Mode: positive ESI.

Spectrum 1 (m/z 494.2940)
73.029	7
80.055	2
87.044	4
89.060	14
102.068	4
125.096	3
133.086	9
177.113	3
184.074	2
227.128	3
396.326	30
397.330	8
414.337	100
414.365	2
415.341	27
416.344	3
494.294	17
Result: Likely formula C27H43NO5S ([M+H]+, ion C27H44NO5S+). RT = 3.5 min

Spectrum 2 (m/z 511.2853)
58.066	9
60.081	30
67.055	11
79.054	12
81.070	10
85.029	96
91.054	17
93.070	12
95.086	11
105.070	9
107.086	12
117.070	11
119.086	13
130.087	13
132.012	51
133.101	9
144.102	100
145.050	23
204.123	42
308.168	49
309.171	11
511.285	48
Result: Ranked ion formulas (unconfirmed): C26H43N2O6S+ (97% of fragment height). By mass alone: 144.102 C7H14NO2+, 85.029 C4H5O2+, 60.081 C3H10N+. Commonly read as 85.029 (the acylcarnitine marker), though other structures fit. RT = 3.6 min

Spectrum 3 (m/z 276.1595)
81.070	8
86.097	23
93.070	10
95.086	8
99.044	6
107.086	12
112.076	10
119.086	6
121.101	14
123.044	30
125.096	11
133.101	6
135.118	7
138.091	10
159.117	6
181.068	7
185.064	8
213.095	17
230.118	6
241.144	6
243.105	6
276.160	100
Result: Ion formula probably C16H22NO3+. RT = 3.6 min

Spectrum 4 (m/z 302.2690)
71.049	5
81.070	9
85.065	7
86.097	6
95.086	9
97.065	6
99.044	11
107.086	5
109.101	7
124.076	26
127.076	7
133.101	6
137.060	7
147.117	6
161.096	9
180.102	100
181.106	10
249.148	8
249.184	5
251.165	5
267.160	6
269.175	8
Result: By mass alone: 99.044 C5H7O2+, 95.086 C7H11+, 81.070 C6H9+. RT = 3.6 min

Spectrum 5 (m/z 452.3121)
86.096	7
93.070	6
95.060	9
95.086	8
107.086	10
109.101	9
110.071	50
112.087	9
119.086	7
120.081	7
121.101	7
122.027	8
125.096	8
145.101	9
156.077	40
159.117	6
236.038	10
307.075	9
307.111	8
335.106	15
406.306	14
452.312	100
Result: Ion formula probably C24H42N3O5+. RT = 3.6 min.
Ranked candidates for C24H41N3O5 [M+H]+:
  11% O=C(O)CCCCCCCCCCCCCCCCC(=O)NC(Cc1cnc[nH]1)C(=O)O (in silico)
  89% none of these

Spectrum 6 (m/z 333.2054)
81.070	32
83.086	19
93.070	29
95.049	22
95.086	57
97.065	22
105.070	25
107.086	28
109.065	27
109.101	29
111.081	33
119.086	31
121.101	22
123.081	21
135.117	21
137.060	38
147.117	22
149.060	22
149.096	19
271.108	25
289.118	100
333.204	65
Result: By mass alone: 137.060 C8H9O2+, 111.081 C7H11O+, 95.086 C7H11+. RT = 3.6 min

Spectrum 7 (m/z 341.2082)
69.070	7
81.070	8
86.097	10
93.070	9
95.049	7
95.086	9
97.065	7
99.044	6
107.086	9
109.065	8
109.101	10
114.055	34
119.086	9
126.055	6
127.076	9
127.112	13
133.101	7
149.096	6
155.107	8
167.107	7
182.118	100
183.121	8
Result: Ion formula probably C17H29N2O5+. This spectrum alone may not be enough to confirm it. RT = 3.6 min

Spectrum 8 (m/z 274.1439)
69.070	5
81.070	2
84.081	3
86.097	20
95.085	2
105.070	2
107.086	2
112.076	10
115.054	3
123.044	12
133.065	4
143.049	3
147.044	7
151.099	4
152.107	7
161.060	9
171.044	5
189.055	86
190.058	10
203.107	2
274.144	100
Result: Tentatively O=C(C=CC=Cc1ccc(O)c(O)c1)N1CCCCC1 (C16H19NO3, [M+H]+). RT = 3.6 min.
Ranked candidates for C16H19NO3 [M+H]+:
  65% O=C(C=CC=Cc1ccc(O)c(O)c1)N1CCCCC1
  35% none of these

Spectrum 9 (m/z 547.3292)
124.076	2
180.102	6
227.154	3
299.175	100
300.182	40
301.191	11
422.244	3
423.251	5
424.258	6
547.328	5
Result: Likely formula C32H42N4O4 ([M+H]+, ion C32H43N4O4+). RT = 3.7 min

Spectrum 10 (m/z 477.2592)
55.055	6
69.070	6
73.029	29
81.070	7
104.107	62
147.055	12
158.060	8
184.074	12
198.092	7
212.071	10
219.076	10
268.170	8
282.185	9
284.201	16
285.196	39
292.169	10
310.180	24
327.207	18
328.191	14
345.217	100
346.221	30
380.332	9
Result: Likely formula C25H36N2O7 ([M+H]+, ion C25H37N2O7+). RT = 3.7 min

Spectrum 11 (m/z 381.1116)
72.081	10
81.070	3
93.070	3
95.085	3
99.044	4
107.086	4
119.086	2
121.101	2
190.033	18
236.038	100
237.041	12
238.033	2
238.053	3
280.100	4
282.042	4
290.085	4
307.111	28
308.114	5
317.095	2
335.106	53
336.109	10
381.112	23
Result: Likely formula C17H20N2O6S ([M+H]+, ion C17H21N2O6S+). Likely class: Carboxylic acids and derivatives. RT = 3.7 min

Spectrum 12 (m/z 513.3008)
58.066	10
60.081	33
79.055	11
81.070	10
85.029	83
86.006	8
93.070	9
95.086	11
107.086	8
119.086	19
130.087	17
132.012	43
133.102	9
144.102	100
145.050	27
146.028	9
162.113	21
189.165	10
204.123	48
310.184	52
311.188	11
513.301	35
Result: Ranked ion formulas (unconfirmed): C26H45N2O6S+ (100% of fragment height). By mass alone: 144.102 C7H14NO2+, 85.029 C4H5O2+, 60.081 C3H10N+. Commonly read as 85.029 (the acylcarnitine marker), though other structures fit. RT = 3.7 min

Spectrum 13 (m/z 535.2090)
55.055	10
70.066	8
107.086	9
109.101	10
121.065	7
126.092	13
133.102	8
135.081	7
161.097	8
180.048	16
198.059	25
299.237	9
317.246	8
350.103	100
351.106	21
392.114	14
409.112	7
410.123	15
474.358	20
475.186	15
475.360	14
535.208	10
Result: By mass alone: 126.092 C7H12NO+, 109.101 C8H13+, 55.055 C4H7+. RT = 3.7 min

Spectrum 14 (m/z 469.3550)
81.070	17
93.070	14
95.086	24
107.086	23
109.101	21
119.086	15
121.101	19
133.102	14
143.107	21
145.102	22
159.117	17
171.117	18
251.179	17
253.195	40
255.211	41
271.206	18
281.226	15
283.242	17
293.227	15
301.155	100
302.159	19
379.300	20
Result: By mass alone: 145.102 C11H13+, 107.086 C8H11+, 95.086 C7H11+. RT = 3.8 min

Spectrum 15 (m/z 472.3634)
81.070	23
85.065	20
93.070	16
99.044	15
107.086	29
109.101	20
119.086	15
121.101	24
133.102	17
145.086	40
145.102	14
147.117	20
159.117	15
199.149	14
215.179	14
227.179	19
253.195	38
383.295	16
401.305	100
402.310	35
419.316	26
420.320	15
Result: Likely formula C26H46O6 ([M+NH4]+, ion C26H50NO6+). Likely class: Steroids and steroid derivatives. RT = 3.8 min.
Ranked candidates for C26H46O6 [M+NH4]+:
  44% 27-Norcholestanehexol, CC(CCC(O)C(O)CO)C1CCC2C3C(O)CC4CC(O)CCC4(C)C3CC(O)C12C
  56% none of these

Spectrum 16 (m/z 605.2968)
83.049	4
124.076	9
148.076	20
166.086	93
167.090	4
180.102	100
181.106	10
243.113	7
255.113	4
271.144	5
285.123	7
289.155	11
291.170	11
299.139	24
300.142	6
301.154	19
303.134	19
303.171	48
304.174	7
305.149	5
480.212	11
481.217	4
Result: Likely formula C33H40N4O7 ([M+H]+, ion C33H41N4O7+). RT = 3.9 min

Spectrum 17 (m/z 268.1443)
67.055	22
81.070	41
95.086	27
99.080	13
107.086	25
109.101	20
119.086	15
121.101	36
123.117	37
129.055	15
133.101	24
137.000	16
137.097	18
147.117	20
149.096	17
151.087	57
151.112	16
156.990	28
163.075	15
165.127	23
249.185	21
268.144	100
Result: Ranked ion formulas (unconfirmed): C16H18N3O+ (78% of fragment height). By mass alone: 123.117 C9H15+, 121.101 C9H13+, 81.070 C6H9+. RT = 3.9 min

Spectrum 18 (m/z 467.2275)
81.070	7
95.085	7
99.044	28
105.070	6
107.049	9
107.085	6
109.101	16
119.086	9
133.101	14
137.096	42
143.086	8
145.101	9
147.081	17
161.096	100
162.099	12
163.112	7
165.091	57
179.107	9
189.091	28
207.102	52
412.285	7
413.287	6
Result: Ion formula probably C24H35O9+. RT = 4.0 min

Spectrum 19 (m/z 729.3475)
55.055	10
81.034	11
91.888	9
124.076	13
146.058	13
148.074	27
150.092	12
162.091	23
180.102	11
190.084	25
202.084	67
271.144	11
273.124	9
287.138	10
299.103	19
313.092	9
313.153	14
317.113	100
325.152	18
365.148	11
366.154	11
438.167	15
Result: By mass alone: 150.092 C9H12NO+, 124.076 C7H10NO+, 81.034 C5H5O+. RT = 4.0 min

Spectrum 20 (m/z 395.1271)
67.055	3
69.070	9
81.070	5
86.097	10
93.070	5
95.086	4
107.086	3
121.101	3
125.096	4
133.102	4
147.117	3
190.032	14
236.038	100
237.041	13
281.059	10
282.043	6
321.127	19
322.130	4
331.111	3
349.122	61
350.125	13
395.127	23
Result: Likely formula C18H22N2O6S ([M+H]+, ion C18H23N2O6S+). Likely class: Carboxylic acids and derivatives. RT = 4.0 min

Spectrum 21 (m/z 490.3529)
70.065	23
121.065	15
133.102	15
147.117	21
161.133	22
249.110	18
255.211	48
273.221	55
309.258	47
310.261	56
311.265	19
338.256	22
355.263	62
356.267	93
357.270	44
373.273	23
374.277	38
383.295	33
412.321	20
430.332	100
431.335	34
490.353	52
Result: Likely formula C29H47NO5 ([M+H]+, ion C29H48NO5+). Likely class: Steroids and steroid derivatives. RT = 4.0 min

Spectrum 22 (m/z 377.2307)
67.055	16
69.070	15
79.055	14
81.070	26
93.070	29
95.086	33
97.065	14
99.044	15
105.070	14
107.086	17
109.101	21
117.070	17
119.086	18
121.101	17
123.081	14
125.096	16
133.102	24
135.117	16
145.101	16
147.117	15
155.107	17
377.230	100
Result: Ion formula probably C20H34NaO5+. RT = 4.1 min
